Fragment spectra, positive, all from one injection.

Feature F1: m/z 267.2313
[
55.0543 : 20 C4H7+
57.0700 : 21 C4H9+
67.0541 : 26 C5H7+
69.0697 : 54 C5H9+
71.0853 : 9 C5H11+
81.0695 : 57 C6H9+
83.0851 : 44 C6H11+
91.0539 : 11 C7H7+
93.0695 : 19 C7H9+
95.0851 : 67 C7H11+
97.0643 : 14 C6H9O+
97.1008 : 36 C7H13+
98.9838 : 11
105.0694 : 10 C8H9+
107.0850 : 15 C8H11+
109.1008 : 36 C8H13+
111.0801 : 9 C7H11O+
111.1164 : 14 C8H15+
119.0852 : 24 C9H11+
121.1008 : 32 C9H13+
123.0801 : 9 C8H11O+
123.1162 : 26 C9H15+
133.1005 : 31 C10H13+
135.1163 : 31 C10H15+
137.0957 : 12 C9H13O+
137.1317 : 16 C10H17+
139.1111 : 10 C9H15O+
147.1161 : 26
149.1319 : 10 C11H17+
151.1114 : 12 C10H15O+
151.1473 : 14 C11H19+
161.1315 : 23
175.1478 : 10
193.1941 : 19 C14H25+ (loss of C3H6O2)
217.1943 : 100 C16H25+ (loss of CH6O2)
235.2046 : 68 C16H27O+ (loss of CH4O)
]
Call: Ion formula C17H31O2+; adduct and structure open. Elutes at 12.2 min.

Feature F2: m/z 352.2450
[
81.0182 : 100 CH5O4+
94.0260 : 21 C3H5NNaO+
95.0336 : 2
108.0418 : 6 C4H7NNaO+
122.0571 : 4 C5H9NNaO+
136.0728 : 6 C6H11NNaO+
150.0883 : 14 C7H13NNaO+
165.1119 : 14 C7H17O4+
180.0986 : 9 C8H15NNaO2+
192.0992 : 2
194.1145 : 55 C9H17NNaO2+
210.1087 : 8 C9H17NNaO3+
338.2090 : 3
]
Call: C18H35NNaO4+; most likely C18H35NO4 as [M+Na]+. No structure assigned. Elutes at 12.3 min.
Candidates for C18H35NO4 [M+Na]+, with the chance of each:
- 0.19 CCCCCCCCC1OOC(CCCCCCCC(N)=O)O1 (in silico)
- 0.81 something else

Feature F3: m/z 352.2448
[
69.0697 : 3
81.0182 : 100 CH5O4+
81.0695 : 2
94.0260 : 19 C3H5NNaO+
108.0415 : 6 C4H7NNaO+
113.0078 : 2
122.0572 : 5 C5H9NNaO+
136.0730 : 5 C6H11NNaO+
150.0884 : 15 C7H13NNaO+
165.1119 : 18 C7H17O4+
180.0989 : 9 C8H15NNaO2+
192.0992 : 3
194.1145 : 58 C9H17NNaO2+
210.1095 : 10 C9H17NNaO3+
]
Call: C18H35NNaO4+; most likely C18H35NO4 as [M+Na]+. No structure assigned. Elutes at 12.2 min.
Candidates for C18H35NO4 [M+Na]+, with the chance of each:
- 0.19 CCCCCCCCC1OOC(CCCCCCCC(N)=O)O1 (in silico)
- 0.81 something else

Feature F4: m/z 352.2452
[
81.0182 : 100 CH5O4+
94.0259 : 21 C3H5NNaO+
95.0335 : 2
108.0417 : 6 C4H7NNaO+
113.0078 : 3
122.0574 : 4 C5H9NNaO+
136.0730 : 6 C6H11NNaO+
150.0884 : 15 C7H13NNaO+
165.1116 : 13 C7H17O4+
180.0986 : 9 C8H15NNaO2+
192.0986 : 3
194.1144 : 52 C9H17NNaO2+
210.1094 : 12 C9H17NNaO3+
352.2464 : 2 C18H35NNaO4+ (precursor)
]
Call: C18H35NNaO4+; most likely C18H35NO4 as [M+Na]+. No structure assigned. Elutes at 12.5 min.
Candidates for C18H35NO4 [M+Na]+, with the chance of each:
- 0.19 CCCCCCCCC1OOC(CCCCCCCC(N)=O)O1 (in silico)
- 0.81 something else

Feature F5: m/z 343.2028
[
55.0543 : 28 C4H7+
57.0700 : 45 C4H9+
67.0541 : 32 C5H7+
69.0698 : 62 C5H9+
71.0853 : 19 C5H11+
81.0695 : 77 C6H9+
83.0852 : 51 C6H11+
93.0695 : 21 C7H9+
95.0488 : 44 C6H7O+
95.0852 : 91 C7H11+
97.1008 : 41 C7H13+
107.0852 : 31 C8H11+
109.1008 : 55 C8H13+
119.0849 : 17 C9H11+
121.1007 : 36 C9H13+
123.0799 : 46 C8H11O+
123.1163 : 30 C9H15+
125.0955 : 28 C8H13O+
133.1008 : 19 C10H13+
135.1160 : 32 C10H15+
137.1321 : 19 C10H17+
145.1007 : 19 C11H13+
149.0956 : 17 C10H13O+
149.1322 : 21 C11H17+
151.0750 : 30 C9H11O2+
151.1112 : 38 C10H15O+
155.1059 : 26 C9H15O2+
163.1105 : 25 C11H15O+
165.1268 : 17 C11H17O+
233.2250 : 29 C17H29+
251.2359 : 38 C17H31O+ (loss of C3HKO)
275.1993 : 41 C18H27O2+ (loss of C2H5K)
279.2308 : 24 C18H31O2+ (loss of C2HK)
283.2624 : 25
293.2473 : 28
307.2254 : 100
]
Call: Tentative composition C20H32KO2+. Elutes at 12.3 min.

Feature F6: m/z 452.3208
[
55.0543 : 3
57.0700 : 8 C4H9+
71.0853 : 3
73.0644 : 2
83.0852 : 3
85.1010 : 2
89.0593 : 100 C4H9O2+
101.0956 : 5 C6H13O+
107.0698 : 7 C4H11O3+
111.0436 : 4
114.0544 : 3
133.0854 : 47 C6H13O3+
145.1217 : 16 C8H17O2+
151.0959 : 4 C6H15O4+
155.0696 : 20 C8H11O3+
157.0853 : 4
163.1322 : 20 C8H19O3+
173.0802 : 2
174.0755 : 2
177.1115 : 9 C8H17O4+
184.1321 : 3
195.1220 : 3
198.1482 : 3
217.1062 : 7 C10H17O5+
239.1478 : 50 C10H23O6+
248.2364 : 3
255.1581 : 5
273.1682 : 3
308.2571 : 5 C19H34NO2+
317.1944 : 9
322.2729 : 3
392.3147 : 16
434.3249 : 5
]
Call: Tentatively Bis[2-(2-butoxyethoxy)ethyl] hexandioate, CCCCOCCOCCOC(=O)CCCCC(=O)OCCOCCOCCCC (C22H42O8, [M+NH4]+). Elutes at 12.1 min.
Candidates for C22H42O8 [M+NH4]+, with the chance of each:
- 0.70 Bis[2-(2-butoxyethoxy)ethyl] hexandioate, CCCCOCCOCCOC(=O)CCCCC(=O)OCCOCCOCCCC
- 0.30 something else

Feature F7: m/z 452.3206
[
55.0543 : 4
57.0700 : 19 C4H9+ (*CCCC)
71.0854 : 13 C5H11+
73.0645 : 4 C4H9O+ (*OCCCC)
83.0852 : 4 C6H11+
85.1008 : 10 C6H13+
89.0593 : 100 C4H9O2+
97.1008 : 2
101.0957 : 7 C6H13O+ (*CCOCCCC)
107.0698 : 11 C4H11O3+
111.0435 : 6 C6H7O2+
133.0854 : 34 C6H13O3+
145.1218 : 26 C8H17O2+ (*CCOCCOCCCC)
151.0957 : 3
155.0696 : 35 C8H11O3+
157.0851 : 7 C8H13O3+
163.1322 : 35 C8H19O3+ (*OCCOCCOCCCC)
173.0803 : 6 C8H13O4+
177.1116 : 7 C8H17O4+
195.1225 : 2
217.1063 : 12 C10H17O5+
239.1478 : 22 C10H23O6+
255.1577 : 9
261.1318 : 3
273.1687 : 4
317.1944 : 15
435.3654 : 7
]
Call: Likely Bis[2-(2-butoxyethoxy)ethyl] hexandioate, CCCCOCCOCCOC(=O)CCCCC(=O)OCCOCCOCCCC (C22H42O8, [M+NH4]+). Elutes at 12.2 min.
Candidates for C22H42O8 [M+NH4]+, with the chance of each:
- 0.71 Bis[2-(2-butoxyethoxy)ethyl] hexandioate, CCCCOCCOCCOC(=O)CCCCC(=O)OCCOCCOCCCC
- 0.29 something else

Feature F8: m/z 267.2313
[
55.0543 : 19 C4H7+
57.0700 : 17 C4H9+
67.0540 : 24 C5H7+
69.0697 : 51 C5H9+
79.0540 : 8 C6H7+
81.0695 : 54 C6H9+
83.0851 : 42 C6H11+
91.0536 : 9 C7H7+
93.0695 : 17 C7H9+
95.0851 : 55 C7H11+
97.0643 : 9 C6H9O+
97.1008 : 39 C7H13+
105.0694 : 14 C8H9+
107.0851 : 16 C8H11+
109.1007 : 38 C8H13+
111.1164 : 18 C8H15+
119.0852 : 22 C9H11+
121.1007 : 28 C9H13+
123.1162 : 22 C9H15+
133.1006 : 37 C10H13+
135.1162 : 31 C10H15+
137.0956 : 11 C9H13O+
137.1318 : 12 C10H17+
139.1115 : 9 C9H15O+
147.1162 : 28
149.1317 : 9 C11H17+
151.1110 : 8 C10H15O+
151.1472 : 13 C11H19+
161.1319 : 22
165.1265 : 9 C11H17O+
175.1474 : 11
191.1784 : 8 C14H23+ (loss of C3H8O2)
193.1943 : 14 C14H25+ (loss of C3H6O2)
217.1942 : 100 C16H25+ (loss of CH6O2)
235.2046 : 69 C16H27O+ (loss of CH4O)
267.2313 : 12 C17H31O2+ (precursor)
]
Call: Ion formula C17H31O2+; adduct and structure open. Elutes at 12.1 min.

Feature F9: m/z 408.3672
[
57.0700 : 14 C4H9+
59.0491 : 3
69.0698 : 2
71.0853 : 13 C5H11+
85.1008 : 8 C6H13+
89.0593 : 100
95.0851 : 2
97.1008 : 2
103.0749 : 2
107.0699 : 10 C4H11O3+
133.0854 : 53
151.0957 : 9 C6H15O4+
177.1117 : 10
195.1220 : 98 C8H19O5+
]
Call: [M+NH4]+ of C22H46O5; a weak lead is 2-[2-[2-(2-tetradecoxyethoxy)ethoxy]ethoxy]ethanol, CCCCCCCCCCCCCCOCCOCCOCCOCCO or something close to it. Likely class: Organooxygen compounds. Elutes at 12.1 min.
Candidates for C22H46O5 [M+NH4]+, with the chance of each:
- 0.63 2-[2-[2-(2-tetradecoxyethoxy)ethoxy]ethoxy]ethanol, CCCCCCCCCCCCCCOCCOCCOCCOCCO
- 0.37 something else

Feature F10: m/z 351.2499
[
55.0545 : 9 C4H7+
57.0699 : 9 C4H9+
67.0541 : 12 C5H7+
69.0698 : 30 C5H9+
71.0854 : 9 C5H11+
81.0184 : 7 CH5O4+
81.0696 : 20 C6H9+
83.0851 : 22 C6H11+
85.0645 : 8 C5H9O+
93.0696 : 11 C7H9+
95.0851 : 30 C7H11+
97.0645 : 6 C6H9O+
97.1008 : 19 C7H13+
107.0852 : 11 C8H11+
109.1008 : 30 C8H13+
111.0805 : 5 C7H11O+
111.1167 : 7 C8H15+
119.0856 : 6 C9H11+
121.1010 : 16 C9H13+
123.1163 : 13 C9H15+
125.0957 : 5 C8H13O+
133.1011 : 7 C10H13+
135.1164 : 12 C10H15+
137.1324 : 9 C10H17+
147.1168 : 7 C11H15+
149.1318 : 9 C11H17+
151.1485 : 5 C11H19+
161.1334 : 4
163.1481 : 4 C12H19+
191.1798 : 5
210.1097 : 14
211.1129 : 13
273.2581 : 6
291.2669 : 9
319.2622 : 35
351.2505 : 100 C19H36NaO4+ (precursor)
]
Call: Tentative composition C19H36NaO4+. Elutes at 12.2 min.

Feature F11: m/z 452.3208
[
55.0544 : 6 C4H7+
57.0699 : 18 C4H9+ (*CCCC)
71.0852 : 3
73.0646 : 5 C4H9O+ (*OCCCC)
83.0852 : 4
89.0593 : 100 C4H9O2+
101.0956 : 14 C6H13O+ (*CCOCCCC)
107.0698 : 17 C4H11O3+
111.0437 : 12 C6H7O2+
133.0854 : 18 C6H13O3+
145.1217 : 48 C8H17O2+ (*CCOCCOCCCC)
155.0696 : 66 C8H11O3+
157.0853 : 16 C8H13O3+
163.1321 : 60 C8H19O3+ (*OCCOCCOCCCC)
173.0802 : 9 C8H13O4+
177.1116 : 3
217.1064 : 18 C10H17O5+
239.1481 : 16 C10H23O6+
255.1579 : 12
261.1318 : 6
273.1689 : 8
317.1944 : 24
]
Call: Likely Bis[2-(2-butoxyethoxy)ethyl] hexandioate, CCCCOCCOCCOC(=O)CCCCC(=O)OCCOCCOCCCC (C22H42O8, [M+NH4]+). Elutes at 12.4 min.
Candidates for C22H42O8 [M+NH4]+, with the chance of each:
- 0.72 Bis[2-(2-butoxyethoxy)ethyl] hexandioate, CCCCOCCOCCOC(=O)CCCCC(=O)OCCOCCOCCCC
- 0.28 something else

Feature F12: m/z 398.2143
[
51.0362 : 2
57.0700 : 6 C4H9+
69.0696 : 5 C5H9+
81.0182 : 100 CH5O4+
81.0696 : 3
83.0852 : 5 C6H11+
84.0887 : 2
85.0645 : 3
89.0595 : 3
94.0260 : 35 C3H5NNaO+
95.0850 : 7 C7H11+
107.0850 : 4 C8H11+
108.0414 : 9 C4H7NNaO+
109.1009 : 4
113.0079 : 4
120.0554 : 16
121.1011 : 4
122.0572 : 5
136.0729 : 9 C6H11NNaO+
150.0885 : 11 C7H13NNaO+
164.1042 : 7 C8H15NNaO+
165.1118 : 8 C7H17O4+
180.0989 : 8 C8H15NNaO2+
192.0992 : 3
194.1142 : 24 C9H17NNaO2+
210.1089 : 18 C9H17NNaO3+
218.1972 : 3
236.1255 : 5 C11H19NNaO3+
282.1306 : 9 C12H21NNaO5+
348.2966 : 3
364.0770 : 3
]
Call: Tentative composition C18H33NNaO7+. This ion alone may not settle the call. Elutes at 12.4 min.

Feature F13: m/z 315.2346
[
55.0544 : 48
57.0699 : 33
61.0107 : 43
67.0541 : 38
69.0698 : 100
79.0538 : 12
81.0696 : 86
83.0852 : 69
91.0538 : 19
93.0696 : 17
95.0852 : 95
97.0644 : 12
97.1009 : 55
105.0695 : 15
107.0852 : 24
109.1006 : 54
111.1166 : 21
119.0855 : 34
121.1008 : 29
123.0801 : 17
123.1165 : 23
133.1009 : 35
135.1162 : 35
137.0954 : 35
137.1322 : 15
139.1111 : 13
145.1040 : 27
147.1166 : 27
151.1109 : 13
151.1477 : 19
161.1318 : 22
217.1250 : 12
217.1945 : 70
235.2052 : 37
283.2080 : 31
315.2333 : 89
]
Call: Losses from the precursor: CH4O to 283.2080. Ranked ion formulas (unconfirmed): C18H35O2S+ (score 0.84, explains 100%). If C18H35O2S+: main product ions: 283.2080 C17H31OS+, 235.2052 C16H27O+, 217.1945 C16H25+, 217.1250 C11H21O2S+, 161.1318 C12H17+, 151.1477 C11H19+, 151.1109 C10H15O+, 147.1166 C11H15+, 145.1040 C8H17S+, 139.1111 C9H15O+, 137.1322 C10H17+, 137.0954 C9H13O+, 135.1162 C10H15+, 133.1009 C10H13+, 123.1165 C9H15+, 123.0801 C8H11O+, 121.1008 C9H13+, 119.0855 C9H11+, 111.1166 C8H15+, 109.1006 C8H13+, 107.0852 C8H11+, 105.0695 C8H9+, 97.1009 C7H13+, 97.0644 C6H9O+, 95.0852 C7H11+, 93.0696 C7H9+, 91.0538 C7H7+, 83.0852 C6H11+, 81.0696 C6H9+, 79.0538 C6H7+, 69.0698 C5H9+, 67.0541 C5H7+, 61.0107 C2H5S+, 57.0699 C4H9+, 55.0544 C4H7+. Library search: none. Elutes at 12.4 min.

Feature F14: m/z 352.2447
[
57.0701 : 2
69.0696 : 2
81.0182 : 100 CH5O4+
94.0260 : 18 C3H5NNaO+
95.0850 : 2
108.0415 : 5 C4H7NNaO+
109.1006 : 2
113.0077 : 2
122.0570 : 5 C5H9NNaO+
136.0730 : 4 C6H11NNaO+
150.0883 : 16 C7H13NNaO+
164.1035 : 3
165.1120 : 11 C7H17O4+
180.0989 : 8 C8H15NNaO2+
192.0982 : 4
194.1144 : 52 C9H17NNaO2+
210.1095 : 10 C9H17NNaO3+
320.2638 : 4
]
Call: C18H35NNaO4+; most likely C18H35NO4 as [M+Na]+. No structure assigned. Elutes at 12.1 min.
Candidates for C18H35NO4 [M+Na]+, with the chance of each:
- 0.19 CCCCCCCCC1OOC(CCCCCCCC(N)=O)O1 (in silico)
- 0.81 something else

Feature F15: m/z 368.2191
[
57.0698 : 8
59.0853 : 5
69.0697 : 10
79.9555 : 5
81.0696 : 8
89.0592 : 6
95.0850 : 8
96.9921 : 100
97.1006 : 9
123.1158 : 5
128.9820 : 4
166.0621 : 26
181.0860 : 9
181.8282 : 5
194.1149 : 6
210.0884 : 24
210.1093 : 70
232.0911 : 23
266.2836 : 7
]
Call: Fragments with one fitting formula: 97.1006 C7H13+, 95.0850 C7H11+, 89.0592 C4H9O2+, 81.0696 C6H9+, 69.0697 C5H9+, 57.0698 C4H9+. Ranked ion formulas (unconfirmed): C16H35NO6P+ (score 0.09, explains 73%). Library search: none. Elutes at 12.4 min.

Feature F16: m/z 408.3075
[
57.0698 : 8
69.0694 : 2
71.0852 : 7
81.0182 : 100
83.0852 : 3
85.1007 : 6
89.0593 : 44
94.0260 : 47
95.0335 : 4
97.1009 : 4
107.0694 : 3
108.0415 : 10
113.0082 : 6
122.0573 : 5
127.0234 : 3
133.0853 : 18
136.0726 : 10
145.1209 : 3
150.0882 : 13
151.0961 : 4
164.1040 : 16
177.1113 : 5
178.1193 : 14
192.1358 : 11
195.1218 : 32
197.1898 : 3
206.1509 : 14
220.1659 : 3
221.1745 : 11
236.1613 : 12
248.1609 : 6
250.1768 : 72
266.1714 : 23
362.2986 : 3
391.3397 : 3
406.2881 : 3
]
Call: Fragments with one fitting formula: 133.0853 C6H13O3+, 89.0593 C4H9O2+, 85.1007 C6H13+, 71.0852 C5H11+, 57.0698 C4H9+. No confident formula. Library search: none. Elutes at 12.4 min.

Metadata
Source given for the study: environmental samples
Preparation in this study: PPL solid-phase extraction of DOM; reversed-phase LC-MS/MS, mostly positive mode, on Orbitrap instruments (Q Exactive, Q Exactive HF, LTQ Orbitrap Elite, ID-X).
Method: laboratory 16
Extract: PPL solid-phase extraction
Material: algae extract 45% in marine DOM
Study: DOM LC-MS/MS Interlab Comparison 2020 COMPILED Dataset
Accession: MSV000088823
